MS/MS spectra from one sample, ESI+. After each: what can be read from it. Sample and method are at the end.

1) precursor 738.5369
720.580, 15
597.561, 3
378.298, 100 [C23H40NO3+]
361.281, 30
Result: A weak lead: PC 34:3, C42H78NO8P, [M+H-H2O]+. A better scan would help confirm this. Observed at 2755 s.

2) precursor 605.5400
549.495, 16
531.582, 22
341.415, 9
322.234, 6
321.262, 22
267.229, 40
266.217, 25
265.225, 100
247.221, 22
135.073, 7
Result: Candidate ion formulas, none certain: C34H73N2O6+ (50% of fragment height). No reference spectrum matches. Observed at 2781 s.

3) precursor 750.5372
732.584, 39
609.553, 15
392.953, 4
392.276, 93 [C23H38NO4+]
390.285, 53
387.296, 48
364.258, 100 [C18H39NO4P+]
361.267, 13
359.260, 27
184.018, 9
Result: Best ion formula, uncertain: C43H77NO7P+. Observed at 2784 s.

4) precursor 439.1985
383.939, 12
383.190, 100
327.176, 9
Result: Best ion formula, uncertain: C26H32O4P+. A better scan would help confirm this. Much of the strong signal is not assigned to this ion. Observed at 2853 s.

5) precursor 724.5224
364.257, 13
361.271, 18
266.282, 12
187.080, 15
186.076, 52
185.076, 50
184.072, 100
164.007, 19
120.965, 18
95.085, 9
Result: Composition C41H75NO7P+; not identified further. Observed at 2874 s.

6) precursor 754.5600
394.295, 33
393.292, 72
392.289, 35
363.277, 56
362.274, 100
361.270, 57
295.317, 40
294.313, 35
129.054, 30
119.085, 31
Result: By mass alone: 129.054 C6H9O3+, 119.085 C9H11+. No confident formula. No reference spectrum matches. Observed at 2934 s.

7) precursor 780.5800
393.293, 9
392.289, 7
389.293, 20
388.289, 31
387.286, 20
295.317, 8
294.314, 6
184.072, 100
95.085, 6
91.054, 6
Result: By mass alone: 95.085 C7H11+, 91.054 C7H7+. No confident formula. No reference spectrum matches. Observed at 2956 s.

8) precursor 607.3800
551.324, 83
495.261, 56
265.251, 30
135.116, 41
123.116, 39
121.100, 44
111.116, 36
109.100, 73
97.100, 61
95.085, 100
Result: By mass alone: 135.116 C10H15+, 123.116 C9H15+, 121.100 C9H13+, 111.116 C8H15+, 109.100 C8H13+, 97.100 C7H13+, 95.085 C7H11+. No confident formula. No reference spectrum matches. Observed at 3047 s.

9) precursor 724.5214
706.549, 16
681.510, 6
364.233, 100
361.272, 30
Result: Best ion formula, uncertain: C41H75NO7P+. A better scan would help confirm this. Observed at 3049 s.

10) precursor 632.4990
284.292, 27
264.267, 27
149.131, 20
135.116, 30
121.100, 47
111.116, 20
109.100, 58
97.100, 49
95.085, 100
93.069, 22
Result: Candidate ion formulas, none certain: C42H66NO3+ (77% of fragment height). Assuming C42H66NO3+: fragment formulas: 284.292 C18H38NO+, 264.267 C18H34N+, 149.131 C11H17+, 135.116 C10H15+, 121.100 C9H13+, 111.116 C8H15+, 109.100 C8H13+, 97.100 C7H13+, 95.085 C7H11+, 93.069 C7H9+. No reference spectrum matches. Observed at 3077 s.

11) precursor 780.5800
417.333, 54 [C27H45O3+]
391.317, 18 [C25H43O3+]
389.297, 13
388.289, 14
387.286, 7 [C25H39O3+]
364.258, 14 [C18H39NO4P+]
363.286, 7 [C23H39O3+]
184.072, 100 [C5H15NO4P+]
121.100, 8 [C9H13+]
95.085, 9 [C7H11+]
Result: Best ion formula, uncertain: C45H83NO7P+. A better scan would help confirm this. Observed at 3085 s.

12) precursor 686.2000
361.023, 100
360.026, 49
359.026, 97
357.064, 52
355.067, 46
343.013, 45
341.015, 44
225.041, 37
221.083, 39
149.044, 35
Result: Likely siloxane background ion. Observed at 3099 s.

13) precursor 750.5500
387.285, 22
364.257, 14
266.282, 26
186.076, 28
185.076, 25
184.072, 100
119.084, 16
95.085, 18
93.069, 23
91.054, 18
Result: By mass alone: 119.084 C9H11+, 95.085 C7H11+, 93.069 C7H9+, 91.054 C7H7+. Often a marker: 91.054 (benzyl or tropylium); isomers are possible. No confident formula. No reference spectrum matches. Observed at 3101 s.

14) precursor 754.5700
736.596, 19
695.510, 6
613.580, 32
394.275, 8
393.283, 16 [C23H39NO4+•]
392.288, 100 [C20H43NO4P+]
391.360, 5
364.245, 10 [C21H34NO4+]
363.276, 29
362.274, 4
Result: Best ion formula, uncertain: C43H81NO7P+. Observed at 3127 s.

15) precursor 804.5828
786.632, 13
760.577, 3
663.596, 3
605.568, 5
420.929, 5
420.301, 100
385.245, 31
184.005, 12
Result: Composition C47H83NO7P+; not identified further. Likely class: Glycerophospholipids. A better scan would help confirm this. Observed at 3155 s.

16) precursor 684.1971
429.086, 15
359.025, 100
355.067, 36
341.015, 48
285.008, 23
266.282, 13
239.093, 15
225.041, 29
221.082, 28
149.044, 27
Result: Likely siloxane background ion. Observed at 3159 s.

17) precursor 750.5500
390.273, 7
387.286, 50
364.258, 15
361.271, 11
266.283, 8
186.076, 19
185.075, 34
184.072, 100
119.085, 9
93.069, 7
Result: By mass alone: 119.085 C9H11+, 93.069 C7H9+. No confident formula. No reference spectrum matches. Observed at 3165 s.

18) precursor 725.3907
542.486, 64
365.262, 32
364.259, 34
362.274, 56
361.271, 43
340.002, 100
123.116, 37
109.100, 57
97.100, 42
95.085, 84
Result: By mass alone: 123.116 C9H15+, 109.100 C8H13+, 97.100 C7H13+, 95.085 C7H11+. No confident formula. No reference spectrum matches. Observed at 3250 s.

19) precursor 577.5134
577.515, 47 [precursor]
265.268, 31
264.266, 46
135.116, 36 [C10H15+]
123.116, 30 [C9H15+]
121.100, 38 [C9H13+]
111.116, 18 [C8H15+]
109.100, 67 [C8H13+]
97.100, 44 [C7H13+]
95.085, 100 [C7H11+]
Result: Ion C37H69O4+, likely [M+H-H2O]+ of C37H70O5; structure open. Likely class: Glycerolipids. Observed at 3272 s.

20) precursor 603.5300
603.529, 78 [precursor]
265.252, 30
264.267, 47
236.235, 29
135.116, 46 [C10H15+]
123.116, 34 [C9H15+]
121.100, 51 [C9H13+]
109.100, 65 [C8H13+]
97.100, 45 [C7H13+]
95.085, 100 [C7H11+]
Result: Ion C39H71O4+, likely [M+H-H2O]+ of C39H72O5; structure open. Likely class: Glycerolipids. Observed at 3275 s.

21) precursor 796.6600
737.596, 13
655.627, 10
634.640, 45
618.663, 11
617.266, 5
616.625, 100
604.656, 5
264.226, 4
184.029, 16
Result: Best ion formula, uncertain: C47H90NO8+. A better scan would help confirm this. Observed at 3345 s.

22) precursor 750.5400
387.285, 5 [C25H39O3+]
186.076, 10
185.075, 24
184.072, 100 [C5H15NO4P+]
Result: Best ion formula, uncertain: C43H77NO7P+. Likely class: Glycerophospholipids. Observed at 3375 s.

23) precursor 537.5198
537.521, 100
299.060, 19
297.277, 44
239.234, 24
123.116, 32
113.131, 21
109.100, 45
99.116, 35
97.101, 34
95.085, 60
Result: By mass alone: 123.116 C9H15+, 113.131 C8H17+, 109.100 C8H13+, 99.116 C7H15+, 97.101 C7H13+, 95.085 C7H11+. No confident formula. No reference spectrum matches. Observed at 3420 s.

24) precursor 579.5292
579.529, 13 [precursor]
239.235, 5 [C16H31O+]
151.147, 4
137.131, 11 [C10H17+]
123.116, 33 [C9H15+]
111.116, 13 [C8H15+]
109.100, 63 [C8H13+]
97.100, 33 [C7H13+]
95.085, 100 [C7H11+]
Result: Best ion formula, uncertain: C37H71O4+. Observed at 3438 s.

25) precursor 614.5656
366.368, 11
349.345, 8
331.333, 6 [C24H43+]
307.309, 13
266.283, 100 [C18H36N+]
265.270, 59
264.267, 46 [C18H34N+]
109.100, 11 [C8H13+]
97.101, 10 [C7H13+]
95.085, 10 [C7H11+]
Result: Best ion formula, uncertain: C37H76NO5+. A better scan would help confirm this. Observed at 3441 s.

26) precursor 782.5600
599.496, 11 [C37H68NaO4+ (C5H14NO4P lost)]
577.514, 7
184.072, 100
146.980, 17 [C2H5NaO4P+]
Result: Best ion formula, uncertain: C42H82NNaO8P+. Likely class: Glycerophospholipids. Observed at 3546 s.

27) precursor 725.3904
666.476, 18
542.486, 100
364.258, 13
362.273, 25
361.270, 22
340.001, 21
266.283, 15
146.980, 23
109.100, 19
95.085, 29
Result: By mass alone: 109.100 C8H13+, 95.085 C7H11+. No confident formula. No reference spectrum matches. Observed at 3581 s.

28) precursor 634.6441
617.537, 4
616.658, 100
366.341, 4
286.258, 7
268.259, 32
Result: Composition C42H84NO2+; not identified further. A better scan would help confirm this. Much of the strong signal is not assigned to this ion. Observed at 3592 s.

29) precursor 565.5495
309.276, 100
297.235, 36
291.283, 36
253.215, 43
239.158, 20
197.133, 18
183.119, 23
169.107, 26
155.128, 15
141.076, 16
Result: By mass alone: 169.107 C7H13N4O+, 155.128 C7H15N4+, 141.076 C5H9N4O+. No confident formula. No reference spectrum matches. Observed at 3603 s.

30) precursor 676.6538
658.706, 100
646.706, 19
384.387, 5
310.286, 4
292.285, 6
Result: Composition C44H86NO3+; not identified further. A better scan would help confirm this. Much of the strong signal is not assigned to this ion. Observed at 3605 s.

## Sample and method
Species: Homo sapiens
Instrument: LTQ Orbitrap Velos
Preparation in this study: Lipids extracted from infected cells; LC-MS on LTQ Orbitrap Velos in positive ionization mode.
Time: 72 h post-infection
Dose: MOI 5
Material: cells
Method: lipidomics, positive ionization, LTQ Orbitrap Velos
Strain: 2B4
Treatment: icSARS-CoV delta ORF6 mutant infection
Data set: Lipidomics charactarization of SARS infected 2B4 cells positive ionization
Keywords: proteomics
